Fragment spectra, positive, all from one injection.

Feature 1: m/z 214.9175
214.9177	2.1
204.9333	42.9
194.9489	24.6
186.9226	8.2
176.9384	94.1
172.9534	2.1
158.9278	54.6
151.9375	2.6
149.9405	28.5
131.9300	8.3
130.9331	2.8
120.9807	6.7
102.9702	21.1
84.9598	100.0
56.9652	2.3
Reads as inorganic or metal-containing ion. RT 512 s.

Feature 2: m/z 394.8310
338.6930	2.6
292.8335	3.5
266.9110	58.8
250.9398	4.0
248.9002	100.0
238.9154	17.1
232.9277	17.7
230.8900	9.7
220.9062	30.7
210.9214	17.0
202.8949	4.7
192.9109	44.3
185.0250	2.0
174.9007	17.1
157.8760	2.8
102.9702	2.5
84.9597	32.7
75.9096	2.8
Reads as inorganic or metal-containing ion. RT 513 s.

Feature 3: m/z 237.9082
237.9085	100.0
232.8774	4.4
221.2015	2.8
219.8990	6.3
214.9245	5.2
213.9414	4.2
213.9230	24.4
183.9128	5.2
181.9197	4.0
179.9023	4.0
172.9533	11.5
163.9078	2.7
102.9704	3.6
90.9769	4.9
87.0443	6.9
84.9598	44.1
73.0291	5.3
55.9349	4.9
Reads as inorganic or metal-containing ion. RT 513 s.

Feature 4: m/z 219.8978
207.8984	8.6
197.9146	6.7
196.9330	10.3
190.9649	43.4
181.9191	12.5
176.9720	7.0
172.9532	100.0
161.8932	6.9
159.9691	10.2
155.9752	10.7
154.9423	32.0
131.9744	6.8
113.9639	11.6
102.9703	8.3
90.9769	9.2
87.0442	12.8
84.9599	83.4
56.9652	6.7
Reads as inorganic or metal-containing ion. RT 514 s.

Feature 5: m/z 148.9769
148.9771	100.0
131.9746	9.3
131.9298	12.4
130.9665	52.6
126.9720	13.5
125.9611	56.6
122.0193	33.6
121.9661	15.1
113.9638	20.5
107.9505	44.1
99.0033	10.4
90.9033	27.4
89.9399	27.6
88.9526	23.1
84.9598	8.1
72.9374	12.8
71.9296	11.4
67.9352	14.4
Reads as inorganic or metal-containing ion. RT 515 s.

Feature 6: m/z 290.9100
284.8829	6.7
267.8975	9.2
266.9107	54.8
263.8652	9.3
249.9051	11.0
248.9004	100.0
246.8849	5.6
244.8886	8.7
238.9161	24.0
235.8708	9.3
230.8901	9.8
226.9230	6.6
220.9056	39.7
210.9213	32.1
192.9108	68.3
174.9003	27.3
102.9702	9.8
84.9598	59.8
Reads as inorganic or metal-containing ion. RT 515 s.

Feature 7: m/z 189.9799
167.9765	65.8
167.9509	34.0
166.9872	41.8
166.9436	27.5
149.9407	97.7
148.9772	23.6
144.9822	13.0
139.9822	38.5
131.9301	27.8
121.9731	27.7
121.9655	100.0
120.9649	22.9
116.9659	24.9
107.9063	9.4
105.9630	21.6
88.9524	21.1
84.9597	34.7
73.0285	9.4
Reads as inorganic or metal-containing ion. RT 515 s.

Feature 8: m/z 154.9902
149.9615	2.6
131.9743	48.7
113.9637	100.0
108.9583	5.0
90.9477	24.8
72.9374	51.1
Reads as inorganic or metal-containing ion. RT 516 s.

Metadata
Instrument: Q Exactive
Method: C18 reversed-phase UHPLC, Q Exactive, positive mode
Run type: blank
Title: EMP 500 Metabolomics
Tags: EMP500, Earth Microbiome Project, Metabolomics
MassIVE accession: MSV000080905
